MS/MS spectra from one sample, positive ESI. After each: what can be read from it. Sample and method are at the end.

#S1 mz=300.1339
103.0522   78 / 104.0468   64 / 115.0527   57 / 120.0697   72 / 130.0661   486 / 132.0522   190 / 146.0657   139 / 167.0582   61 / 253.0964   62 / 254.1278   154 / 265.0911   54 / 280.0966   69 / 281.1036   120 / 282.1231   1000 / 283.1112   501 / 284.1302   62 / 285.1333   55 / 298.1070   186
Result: Precursor loses H2O to 282.1231, CH2O2 to 254.1278. No confident formula. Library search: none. RT = 7.1 min

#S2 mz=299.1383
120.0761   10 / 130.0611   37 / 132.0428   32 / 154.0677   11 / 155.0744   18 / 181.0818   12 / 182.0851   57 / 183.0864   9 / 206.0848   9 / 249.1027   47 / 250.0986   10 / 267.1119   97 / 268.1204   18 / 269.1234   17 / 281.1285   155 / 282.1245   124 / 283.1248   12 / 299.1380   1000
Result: C17H19N2O3+; most likely C17H18N2O3 as [M+H]+. No structure assigned. Confidence 0.74. RT = 7.9 min.
Peaks:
- 132.0428 C8H6NO+ loss of C9H13NO2
- 249.1027 C16H13N2O+ loss of CH6O2
- 267.1119 C16H15N2O2+ loss of CH4O
- 281.1285 C17H17N2O2+ loss of H2O
- 299.1380 C17H19N2O3+ (precursor)

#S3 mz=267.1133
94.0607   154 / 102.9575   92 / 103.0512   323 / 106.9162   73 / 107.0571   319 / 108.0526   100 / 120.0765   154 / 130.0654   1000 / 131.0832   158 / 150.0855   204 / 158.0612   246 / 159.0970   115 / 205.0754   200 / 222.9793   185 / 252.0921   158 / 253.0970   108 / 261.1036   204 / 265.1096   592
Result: Ion formula probably C16H15N2O2+. RT = 6.5 min

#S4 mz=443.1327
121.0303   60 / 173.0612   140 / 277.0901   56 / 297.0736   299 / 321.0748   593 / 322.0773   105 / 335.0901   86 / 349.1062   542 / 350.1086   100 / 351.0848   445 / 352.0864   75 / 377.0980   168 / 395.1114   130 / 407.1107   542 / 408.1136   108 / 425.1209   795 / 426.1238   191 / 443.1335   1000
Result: Precursor loses H2O to 425.1209, 2 H2O to 407.1107, C6H10O4 to 297.0736. No confident formula. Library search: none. RT = 10.9 min

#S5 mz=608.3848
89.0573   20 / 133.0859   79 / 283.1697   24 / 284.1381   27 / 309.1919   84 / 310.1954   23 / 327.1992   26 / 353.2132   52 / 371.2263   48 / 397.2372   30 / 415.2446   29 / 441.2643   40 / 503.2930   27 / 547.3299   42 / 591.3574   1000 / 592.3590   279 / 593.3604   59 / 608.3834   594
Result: [M+NH4]+ of C26H54O14, probably HO-PEG13-OH, OCCOCCOCCOCCOCCOCCOCCOCCOCCOCCOCCOCCOCCO. Confidence 0.75. RT = 8.6 min.
Peaks:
- 133.0859 C6H13O3+ (piece *CCOCCOCCO)
- 371.2263 C16H35O9+ (piece *OCCOCCOCCOCCOCCOCCOCCOCCO)
- 547.3299 C24H51O13+ (piece *OCCOCCOCCOCCOCCOCCOCCOCCOCCOCCOCCOCCO)
- 591.3574 C26H55O14+ loss of NH3
- 608.3834 C26H58NO14+ (precursor)
Possible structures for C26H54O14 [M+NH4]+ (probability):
- 75% HO-PEG13-OH, OCCOCCOCCOCCOCCOCCOCCOCCOCCOCCOCCOCCOCCO
- 25% none of these

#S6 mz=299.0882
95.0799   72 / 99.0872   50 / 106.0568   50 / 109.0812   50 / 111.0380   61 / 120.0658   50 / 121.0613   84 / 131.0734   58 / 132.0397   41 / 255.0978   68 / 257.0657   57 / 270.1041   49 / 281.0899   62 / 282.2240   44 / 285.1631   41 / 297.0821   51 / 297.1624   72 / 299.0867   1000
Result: Precursor loses CO2 to 255.0978. No confident formula. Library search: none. RT = 9.9 min

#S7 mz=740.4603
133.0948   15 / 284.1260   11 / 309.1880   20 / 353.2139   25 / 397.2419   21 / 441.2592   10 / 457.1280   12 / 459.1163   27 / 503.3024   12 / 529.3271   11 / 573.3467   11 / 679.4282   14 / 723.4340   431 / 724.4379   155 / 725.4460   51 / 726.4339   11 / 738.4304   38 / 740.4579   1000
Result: Tentatively HO-PEG16-OH, OCCOCCOCCOCCOCCOCCOCCOCCOCCOCCOCCOCCOCCOCCOCCOCCO or a related isomer (C32H66O17, [M+NH4]+). Confidence 0.63. RT = 9.3 min.
Peaks:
- 309.1880 C14H29O7+
- 353.2139 C16H33O8+
- 397.2419 C18H37O9+
- 723.4340 C32H67O17+ loss of NH3
- 740.4579 C32H70NO17+ (precursor)
Possible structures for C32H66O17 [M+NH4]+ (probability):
- 50% HO-PEG16-OH, OCCOCCOCCOCCOCCOCCOCCOCCOCCOCCOCCOCCOCCOCCOCCOCCO
- 50% none of these

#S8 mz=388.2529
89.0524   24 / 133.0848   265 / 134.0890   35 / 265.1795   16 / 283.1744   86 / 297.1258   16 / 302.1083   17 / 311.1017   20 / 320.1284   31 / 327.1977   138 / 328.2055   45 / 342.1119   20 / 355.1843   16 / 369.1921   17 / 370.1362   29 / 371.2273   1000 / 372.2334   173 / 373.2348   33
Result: No confident formula. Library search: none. RT = 6.7 min

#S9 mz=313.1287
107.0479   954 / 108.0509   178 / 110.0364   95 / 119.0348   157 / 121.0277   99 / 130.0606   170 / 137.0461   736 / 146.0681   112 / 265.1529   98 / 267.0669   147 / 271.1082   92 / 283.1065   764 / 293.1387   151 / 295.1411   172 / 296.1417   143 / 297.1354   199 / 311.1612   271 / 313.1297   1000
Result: Candidate ion formulas, none certain: C16H17N4O3+, score 0.12. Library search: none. RT = 7.8 min

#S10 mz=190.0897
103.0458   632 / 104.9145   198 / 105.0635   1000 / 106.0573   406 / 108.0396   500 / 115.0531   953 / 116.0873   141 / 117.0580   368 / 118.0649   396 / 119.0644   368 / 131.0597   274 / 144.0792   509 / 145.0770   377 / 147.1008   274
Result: Precursor loses C2H2O3 to 116.0873. No confident formula. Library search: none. RT = 9.8 min

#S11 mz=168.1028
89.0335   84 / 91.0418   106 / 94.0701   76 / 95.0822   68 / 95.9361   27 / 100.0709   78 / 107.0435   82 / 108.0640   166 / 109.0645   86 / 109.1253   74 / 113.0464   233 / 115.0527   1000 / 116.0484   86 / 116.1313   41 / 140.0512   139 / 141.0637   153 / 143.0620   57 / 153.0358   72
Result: The ion is C9H14NO2+. A better scan would help confirm this. Confidence 0.92. RT = 6.8 min.
Peaks:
- 109.0645 C7H9O+ loss of C2H5NO
- 115.0527 C9H7+ loss of 2 H2O + NH3
- 116.0484 C8H6N+ loss of CH8O2

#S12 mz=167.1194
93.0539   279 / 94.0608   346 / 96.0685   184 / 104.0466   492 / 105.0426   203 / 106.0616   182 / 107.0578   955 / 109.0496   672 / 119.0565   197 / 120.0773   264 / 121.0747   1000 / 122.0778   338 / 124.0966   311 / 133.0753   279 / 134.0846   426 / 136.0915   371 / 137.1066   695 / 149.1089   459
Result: Ion formula probably C9H15N2O+. A better scan would help confirm this. Some main peaks are unassigned, so the spectrum may be mixed. RT = 7.4 min

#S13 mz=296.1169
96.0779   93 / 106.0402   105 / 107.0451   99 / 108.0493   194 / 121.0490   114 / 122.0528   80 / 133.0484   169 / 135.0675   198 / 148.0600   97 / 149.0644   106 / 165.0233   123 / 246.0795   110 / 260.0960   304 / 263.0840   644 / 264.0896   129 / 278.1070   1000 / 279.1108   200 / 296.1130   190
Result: Precursor loses H2O to 278.1070, 2 H2O to 260.0960. No confident formula. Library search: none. RT = 7.0 min

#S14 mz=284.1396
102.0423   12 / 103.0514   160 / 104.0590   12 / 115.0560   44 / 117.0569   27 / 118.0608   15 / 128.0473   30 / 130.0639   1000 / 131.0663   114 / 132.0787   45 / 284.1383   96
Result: Tentatively cyclo(L-Trp-L-Pro), O=C1NC(Cc2c[nH]c3ccccc23)C(=O)N2CCCC12 or a related isomer (C16H17N3O2, [M+H]+). Confidence 0.54. RT = 9.3 min.
Peaks:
- 103.0514 C3H7N2O2+ loss of C13H11N
- 130.0639 C9H8N+ loss of C7H10N2O2
- 132.0787 C9H10N+ loss of C7H8N2O2
- 284.1383 C16H18N3O2+ (precursor)
Possible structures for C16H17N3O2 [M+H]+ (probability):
- 40% cyclo(L-Trp-L-Pro), O=C1NC(Cc2c[nH]c3ccccc23)C(=O)N2CCCC12
- 60% none of these

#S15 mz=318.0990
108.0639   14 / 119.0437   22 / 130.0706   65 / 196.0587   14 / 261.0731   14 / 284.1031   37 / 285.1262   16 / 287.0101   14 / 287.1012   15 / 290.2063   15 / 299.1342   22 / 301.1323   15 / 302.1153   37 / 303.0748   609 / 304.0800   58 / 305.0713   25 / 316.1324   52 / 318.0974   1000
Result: Candidate ion formulas, none certain: C16H16NO6+, score 0.34. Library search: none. RT = 7.0 min

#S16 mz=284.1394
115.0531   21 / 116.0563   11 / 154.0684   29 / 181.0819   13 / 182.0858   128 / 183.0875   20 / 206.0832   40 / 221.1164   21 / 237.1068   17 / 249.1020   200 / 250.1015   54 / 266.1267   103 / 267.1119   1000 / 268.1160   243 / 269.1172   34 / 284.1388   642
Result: Reads as metal adduct ion. Confidence 0.69. RT = 6.5 min

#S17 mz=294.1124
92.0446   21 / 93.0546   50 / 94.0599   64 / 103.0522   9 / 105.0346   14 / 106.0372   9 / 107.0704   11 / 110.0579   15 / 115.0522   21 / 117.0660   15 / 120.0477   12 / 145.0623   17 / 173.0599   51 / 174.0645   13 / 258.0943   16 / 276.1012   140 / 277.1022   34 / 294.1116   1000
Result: Precursor loses H2O to 276.1012. Candidate ion formulas, none certain: C10H20N3O5S+, score 0.38. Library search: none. RT = 9.5 min

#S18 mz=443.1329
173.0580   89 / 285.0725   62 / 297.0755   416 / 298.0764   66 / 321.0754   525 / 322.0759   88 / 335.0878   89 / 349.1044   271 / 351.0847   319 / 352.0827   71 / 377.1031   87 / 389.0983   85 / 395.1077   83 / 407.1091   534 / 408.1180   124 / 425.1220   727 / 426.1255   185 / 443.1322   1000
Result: Precursor loses H2O to 425.1220, 2 H2O to 407.1091, 3 H2O to 389.0983, C6H10O4 to 297.0755. Candidate ion formulas, none certain: C22H20N4NaO5+, score 0.12; C18H24ClN4O7+, score 0.10. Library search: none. RT = 10.8 min

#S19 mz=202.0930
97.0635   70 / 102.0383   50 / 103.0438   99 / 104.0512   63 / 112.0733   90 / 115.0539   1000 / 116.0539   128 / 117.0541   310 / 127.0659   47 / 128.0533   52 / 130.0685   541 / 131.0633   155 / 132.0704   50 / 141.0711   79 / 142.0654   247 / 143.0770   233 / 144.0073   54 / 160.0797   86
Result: No confident formula. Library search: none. RT = 6.9 min

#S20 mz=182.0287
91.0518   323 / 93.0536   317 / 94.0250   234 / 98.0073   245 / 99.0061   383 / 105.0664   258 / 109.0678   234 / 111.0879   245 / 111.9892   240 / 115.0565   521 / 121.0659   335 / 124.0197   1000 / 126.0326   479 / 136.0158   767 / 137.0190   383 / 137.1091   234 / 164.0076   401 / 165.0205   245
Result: No confident formula. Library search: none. RT = 8.5 min

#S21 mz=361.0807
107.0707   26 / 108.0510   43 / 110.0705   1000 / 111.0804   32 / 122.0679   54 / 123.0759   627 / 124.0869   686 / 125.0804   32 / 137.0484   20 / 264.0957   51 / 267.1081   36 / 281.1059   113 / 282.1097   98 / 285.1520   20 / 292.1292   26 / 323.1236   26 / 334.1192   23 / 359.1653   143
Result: Candidate ion formulas, none certain: C12H17N4O7S+, score 0.25. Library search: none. RT = 7.1 min

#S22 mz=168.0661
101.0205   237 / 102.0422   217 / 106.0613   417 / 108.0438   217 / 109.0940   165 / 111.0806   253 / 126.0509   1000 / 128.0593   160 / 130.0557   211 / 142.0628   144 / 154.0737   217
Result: C8H10NO3+; most likely C8H9NO3 as [M+H]+. No structure assigned. Some main peaks are unassigned, so the spectrum may be mixed. RT = 8.1 min

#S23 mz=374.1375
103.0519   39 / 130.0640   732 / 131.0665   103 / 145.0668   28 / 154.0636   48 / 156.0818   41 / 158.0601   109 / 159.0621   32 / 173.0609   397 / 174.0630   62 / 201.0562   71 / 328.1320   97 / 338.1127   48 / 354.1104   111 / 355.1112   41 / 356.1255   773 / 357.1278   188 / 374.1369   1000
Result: Precursor loses H2O to 356.1255, CH2O2 to 328.1320. No confident formula. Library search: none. RT = 10.0 min

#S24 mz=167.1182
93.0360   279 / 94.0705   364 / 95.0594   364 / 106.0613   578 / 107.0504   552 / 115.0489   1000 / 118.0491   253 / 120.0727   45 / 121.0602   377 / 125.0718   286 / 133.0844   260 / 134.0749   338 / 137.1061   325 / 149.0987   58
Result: Precursor loses CH2O to 137.1061. Low-mass fragments fit 125.0718 C6H9N2O+. No confident formula. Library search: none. RT = 7.1 min

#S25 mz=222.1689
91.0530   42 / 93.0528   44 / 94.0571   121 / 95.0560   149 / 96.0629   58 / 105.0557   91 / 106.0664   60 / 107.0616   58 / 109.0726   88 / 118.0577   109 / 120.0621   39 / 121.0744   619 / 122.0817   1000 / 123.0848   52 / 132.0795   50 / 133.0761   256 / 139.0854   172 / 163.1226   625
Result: Ion formula probably C11H20N5+. The call may need more than this one scan. Confidence 0.71. RT = 7.3 min.
Peaks:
- 91.0530 C7H7+ loss of C4H13N5
- 121.0744 C7H9N2+ loss of C4H11N3
- 132.0795 C9H10N+ loss of C2H10N4
- 133.0761 C8H9N2+ loss of C3H11N3
- 163.1226 C10H15N2+ loss of CH5N3

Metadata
Source: Bacteria (unidentified marine isolate)
MS platform: micrOTOF-Q II
Run details: insecticidal activity class: B; medium: A1 liquid medium; material: bacterial culture extract; method: C18 reverse phase, ESI positive, micrOTOF-Q II; extract: ethyl acetate
Data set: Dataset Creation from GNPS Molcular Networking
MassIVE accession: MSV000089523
